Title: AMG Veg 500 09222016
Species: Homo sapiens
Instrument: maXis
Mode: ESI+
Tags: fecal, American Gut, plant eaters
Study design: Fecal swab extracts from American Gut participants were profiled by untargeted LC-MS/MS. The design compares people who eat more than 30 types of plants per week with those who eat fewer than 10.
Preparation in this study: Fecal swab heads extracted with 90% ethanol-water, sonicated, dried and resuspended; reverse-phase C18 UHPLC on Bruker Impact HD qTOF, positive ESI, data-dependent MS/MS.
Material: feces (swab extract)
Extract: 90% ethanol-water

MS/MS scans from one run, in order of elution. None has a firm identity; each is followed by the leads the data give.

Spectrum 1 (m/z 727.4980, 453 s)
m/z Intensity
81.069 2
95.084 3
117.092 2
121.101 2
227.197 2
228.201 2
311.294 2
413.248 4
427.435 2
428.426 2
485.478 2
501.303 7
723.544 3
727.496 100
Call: Best ion formula, uncertain: C40H71O11+.

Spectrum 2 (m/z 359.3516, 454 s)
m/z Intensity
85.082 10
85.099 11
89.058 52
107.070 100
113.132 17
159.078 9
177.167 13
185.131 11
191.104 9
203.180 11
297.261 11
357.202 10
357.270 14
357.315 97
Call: Likely formula C22H46O3 ([M+H]+, ion C22H47O3+). This scan alone may not settle the call. Confidence 0.91.
Chance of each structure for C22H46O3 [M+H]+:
- 44% 2-(2-octadecoxyethoxy)ethanol, CCCCCCCCCCCCCCCCCCOCCOCCO
- 5% 2-[2-(16-methylheptadecoxy)ethoxy]ethanol, CC(C)CCCCCCCCCCCCCCCOCCOCCO
- 51% something else
Annotated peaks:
- 113.132: C8H17+
- 107.070: C4H11O3+
- 85.099: C6H13+

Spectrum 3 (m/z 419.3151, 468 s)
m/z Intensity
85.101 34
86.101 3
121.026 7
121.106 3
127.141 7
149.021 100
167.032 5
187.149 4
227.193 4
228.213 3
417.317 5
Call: Likely formula C26H42O4 ([M+H]+, ion C26H43O4+). Class: Benzene and substituted derivatives. This scan alone may not settle the call. Confidence 0.80.
Chance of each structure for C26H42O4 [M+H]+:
- 27% Diisononyl phthalate, CC(C)CCCCCCOC(=O)c1ccccc1C(=O)OCCCCCCC(C)C
- 4% Octyl decyl phthalate, CCCCCCCCCCOC(=O)c1ccccc1C(=O)OCCCCCCCC
- 4% Dinonyl phthalate, CCCCCCCCCOC(=O)c1ccccc1C(=O)OCCCCCCCCC
- 4% bis(2-ethylheptyl) benzene-1,2-dicarboxylate, CCCCCC(CC)COC(=O)c1ccccc1C(=O)OCC(CC)CCCCC
- 61% something else
Annotated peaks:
- 167.032: C8H7O4+
- 149.021: C8H5O3+
- 85.101: C6H13+

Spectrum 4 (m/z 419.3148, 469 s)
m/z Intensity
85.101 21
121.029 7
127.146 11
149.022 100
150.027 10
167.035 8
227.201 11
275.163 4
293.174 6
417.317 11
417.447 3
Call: Likely formula C26H42O4 ([M+H]+, ion C26H43O4+). Class: Benzene and substituted derivatives. This scan alone may not settle the call. Confidence 0.84.
Chance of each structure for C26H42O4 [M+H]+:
- 30% Diisononyl phthalate, CC(C)CCCCCCOC(=O)c1ccccc1C(=O)OCCCCCCC(C)C
- 6% Octyl decyl phthalate, CCCCCCCCCCOC(=O)c1ccccc1C(=O)OCCCCCCCC
- 4% Dinonyl phthalate, CCCCCCCCCOC(=O)c1ccccc1C(=O)OCCCCCCCCC
- 3% 2-(15-methylheptadecoxycarbonyl)benzoic acid, CCC(C)CCCCCCCCCCCCCCOC(=O)c1ccccc1C(=O)O
- 3% CCCCCCCCCCCCOC(=O)c1ccccc1C(=O)OC(C)C(C)(C)C
- 54% something else
Annotated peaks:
- 149.022: C8H5O3+
- 127.146: C9H19+
- 85.101: C6H13+

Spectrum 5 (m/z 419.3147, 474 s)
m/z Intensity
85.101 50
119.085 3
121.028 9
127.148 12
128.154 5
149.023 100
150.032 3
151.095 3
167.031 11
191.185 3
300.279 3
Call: Likely formula C26H42O4 ([M+H]+, ion C26H43O4+). Class: Benzene and substituted derivatives. This scan alone may not settle the call. Confidence 0.86.
Chance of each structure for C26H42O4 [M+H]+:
- 30% Diisononyl phthalate, CC(C)CCCCCCOC(=O)c1ccccc1C(=O)OCCCCCCC(C)C
- 6% Octyl decyl phthalate, CCCCCCCCCCOC(=O)c1ccccc1C(=O)OCCCCCCCC
- 4% Dinonyl phthalate, CCCCCCCCCOC(=O)c1ccccc1C(=O)OCCCCCCCCC
- 3% 2-(15-methylheptadecoxycarbonyl)benzoic acid, CCC(C)CCCCCCCCCCCCCCOC(=O)c1ccccc1C(=O)O
- 3% CCCCCCCCCCCCOC(=O)c1ccccc1C(=O)OC(C)C(C)(C)C
- 54% something else
Annotated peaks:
- 149.023: C8H5O3+
- 121.028: C7H5O2+
- 85.101: C6H13+

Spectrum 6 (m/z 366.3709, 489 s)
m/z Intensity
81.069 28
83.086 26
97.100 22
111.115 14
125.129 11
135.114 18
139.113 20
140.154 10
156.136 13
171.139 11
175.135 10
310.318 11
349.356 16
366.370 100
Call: Best ion formula, uncertain: C24H48NO+. This scan alone may not settle the call.

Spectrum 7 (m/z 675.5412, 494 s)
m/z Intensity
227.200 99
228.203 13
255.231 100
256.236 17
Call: Best ion formula, uncertain: C38H75O9+. This ion alone may not settle the call.

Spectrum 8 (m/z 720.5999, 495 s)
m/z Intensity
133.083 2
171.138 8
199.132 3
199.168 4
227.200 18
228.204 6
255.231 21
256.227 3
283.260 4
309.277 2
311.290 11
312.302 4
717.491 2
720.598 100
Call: No formula scored well. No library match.

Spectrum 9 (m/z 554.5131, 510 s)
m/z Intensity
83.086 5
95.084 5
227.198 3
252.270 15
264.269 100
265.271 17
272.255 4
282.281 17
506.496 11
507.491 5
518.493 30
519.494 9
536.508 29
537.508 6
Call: Ion formula C34H68NO4+; adduct and structure open. This scan alone may not settle the call.

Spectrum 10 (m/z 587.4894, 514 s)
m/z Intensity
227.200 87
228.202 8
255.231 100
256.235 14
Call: Best ion formula, uncertain: C34H67O7+. Confidence 0.90.
Annotated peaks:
- 255.231: C16H31O2+
- 227.200: C14H27O2+

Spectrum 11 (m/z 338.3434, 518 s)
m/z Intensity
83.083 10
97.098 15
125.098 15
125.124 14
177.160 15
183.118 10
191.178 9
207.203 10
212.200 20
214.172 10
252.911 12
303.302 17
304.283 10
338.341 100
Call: Best ion formula, uncertain: C22H44NO+. This scan alone may not settle the call.

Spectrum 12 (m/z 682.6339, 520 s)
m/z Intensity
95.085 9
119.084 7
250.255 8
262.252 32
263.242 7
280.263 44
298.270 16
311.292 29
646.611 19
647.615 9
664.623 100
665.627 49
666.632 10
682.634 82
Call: No formula scored well. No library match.

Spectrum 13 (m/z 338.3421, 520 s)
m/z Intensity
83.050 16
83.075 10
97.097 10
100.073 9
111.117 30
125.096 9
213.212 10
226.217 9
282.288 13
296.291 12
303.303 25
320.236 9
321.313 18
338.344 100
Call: Mass differences fit NH3 to 321.313, H2O + NH3 to 303.303, C3H6 to 296.291. No formula scored well. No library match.

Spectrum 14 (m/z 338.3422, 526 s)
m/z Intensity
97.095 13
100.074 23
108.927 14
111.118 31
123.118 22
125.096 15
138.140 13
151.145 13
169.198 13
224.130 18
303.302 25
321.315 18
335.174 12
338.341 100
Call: Mass differences fit H2O + NH3 to 303.302. No formula scored well. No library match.

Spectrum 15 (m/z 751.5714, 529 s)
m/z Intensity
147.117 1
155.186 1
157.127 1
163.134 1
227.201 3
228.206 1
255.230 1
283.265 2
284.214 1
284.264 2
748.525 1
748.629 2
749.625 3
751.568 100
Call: No formula scored well. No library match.

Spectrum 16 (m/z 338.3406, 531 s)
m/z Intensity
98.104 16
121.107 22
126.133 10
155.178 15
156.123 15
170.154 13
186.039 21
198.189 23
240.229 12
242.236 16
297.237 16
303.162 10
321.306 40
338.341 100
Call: No formula scored well. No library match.

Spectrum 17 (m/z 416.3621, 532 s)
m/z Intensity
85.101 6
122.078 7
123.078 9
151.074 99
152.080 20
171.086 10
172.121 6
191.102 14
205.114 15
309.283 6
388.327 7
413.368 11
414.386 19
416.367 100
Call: No formula scored well. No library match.

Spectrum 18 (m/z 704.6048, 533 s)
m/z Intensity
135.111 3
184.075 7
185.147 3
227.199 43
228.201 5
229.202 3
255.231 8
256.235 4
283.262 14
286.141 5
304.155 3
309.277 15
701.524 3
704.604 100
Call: No formula scored well. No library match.

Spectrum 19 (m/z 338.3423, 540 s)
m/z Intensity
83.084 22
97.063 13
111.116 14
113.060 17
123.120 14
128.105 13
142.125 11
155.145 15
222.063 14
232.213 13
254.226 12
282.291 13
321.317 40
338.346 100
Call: No formula scored well. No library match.

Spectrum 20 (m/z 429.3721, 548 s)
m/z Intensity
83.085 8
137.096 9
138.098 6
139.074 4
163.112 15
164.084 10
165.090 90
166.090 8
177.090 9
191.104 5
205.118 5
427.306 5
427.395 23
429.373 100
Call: Candidate ion formulas, none certain: C29H49O2+, score 0.76. Under C29H49O2+: fragments: 191.104 C12H15O2+, 177.090 C11H13O2+, 165.090 C10H13O2+, 139.074 C8H11O2+, 137.096 C9H13O+, 83.085 C6H11+. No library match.

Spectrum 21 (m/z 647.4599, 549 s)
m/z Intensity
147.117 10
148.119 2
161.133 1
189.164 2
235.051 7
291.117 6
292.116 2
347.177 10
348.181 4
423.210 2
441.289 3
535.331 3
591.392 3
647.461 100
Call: Mass differences fit C4H8 to 591.392. No formula scored well. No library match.

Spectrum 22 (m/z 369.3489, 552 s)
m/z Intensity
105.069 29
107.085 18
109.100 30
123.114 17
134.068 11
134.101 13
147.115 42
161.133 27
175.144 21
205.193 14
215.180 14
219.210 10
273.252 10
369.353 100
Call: Candidate ion formulas, none certain: C22H45N2O2+, score 0.10. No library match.

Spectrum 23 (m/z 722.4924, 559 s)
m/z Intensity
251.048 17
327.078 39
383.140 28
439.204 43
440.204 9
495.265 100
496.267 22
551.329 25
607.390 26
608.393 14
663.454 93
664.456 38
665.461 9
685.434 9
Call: Best ion formula, uncertain: C44H69NO5P+.

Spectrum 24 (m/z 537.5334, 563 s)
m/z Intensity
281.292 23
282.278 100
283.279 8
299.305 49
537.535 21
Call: [M+H]+ of C34H68N2O2; a weak lead is N-[2-(hexadecanoylamino)ethyl]hexadecanamide, CCCCCCCCCCCCCCCC(=O)NCCNC(=O)CCCCCCCCCCCCCCC or something close to it. Class: Fatty Acyls. Confidence 0.67.
Chance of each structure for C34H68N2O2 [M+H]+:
- 67% N-[2-(hexadecanoylamino)ethyl]hexadecanamide, CCCCCCCCCCCCCCCC(=O)NCCNC(=O)CCCCCCCCCCCCCCC
- 33% something else
Annotated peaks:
- 537.535: C34H69N2O2+ (precursor)
- 299.305: C18H39N2O+
- 282.278: C18H36NO+
- 281.292: C18H37N2+

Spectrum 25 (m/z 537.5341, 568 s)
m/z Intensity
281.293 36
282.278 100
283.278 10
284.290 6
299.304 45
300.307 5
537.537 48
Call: [M+H]+ of C34H68N2O2; a weak lead is N-[2-(hexadecanoylamino)ethyl]hexadecanamide, CCCCCCCCCCCCCCCC(=O)NCCNC(=O)CCCCCCCCCCCCCCC or something close to it. Class: Fatty Acyls. This scan alone may not settle the call. Confidence 0.61.
Chance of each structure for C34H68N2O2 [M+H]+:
- 61% N-[2-(hexadecanoylamino)ethyl]hexadecanamide, CCCCCCCCCCCCCCCC(=O)NCCNC(=O)CCCCCCCCCCCCCCC
- 39% something else
Annotated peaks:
- 537.537: C34H69N2O2+ (precursor)
- 299.304: C18H39N2O+
- 282.278: C18H36NO+
- 281.293: C18H37N2+

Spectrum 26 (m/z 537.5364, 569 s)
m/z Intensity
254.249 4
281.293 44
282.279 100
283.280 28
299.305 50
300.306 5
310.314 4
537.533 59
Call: Best ion formula, uncertain: C34H69N2O2+. This scan alone may not settle the call.

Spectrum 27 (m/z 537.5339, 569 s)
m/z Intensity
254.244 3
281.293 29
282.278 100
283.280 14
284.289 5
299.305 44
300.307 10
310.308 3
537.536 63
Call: Candidate ion formulas, none certain: C34H69N2O2+, score 0.66. If right, neutral C34H68N2O2, [M+H]+. Under C34H69N2O2+: main product ions: 299.305 C18H39N2O+, 282.278 C18H36NO+, 281.293 C18H37N2+. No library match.

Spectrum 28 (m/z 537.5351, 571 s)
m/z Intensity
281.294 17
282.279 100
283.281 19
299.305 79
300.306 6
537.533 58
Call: Best ion formula, uncertain: C34H69N2O2+. This scan alone may not settle the call.

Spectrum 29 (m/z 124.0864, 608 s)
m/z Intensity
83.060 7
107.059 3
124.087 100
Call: Ion formula C6H10N3+; adduct and structure open. This scan alone may not settle the call. Confidence 0.98.
Annotated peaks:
- 124.087: C6H10N3+ (precursor)
- 107.059: C6H7N2+
- 83.060: C4H7N2+
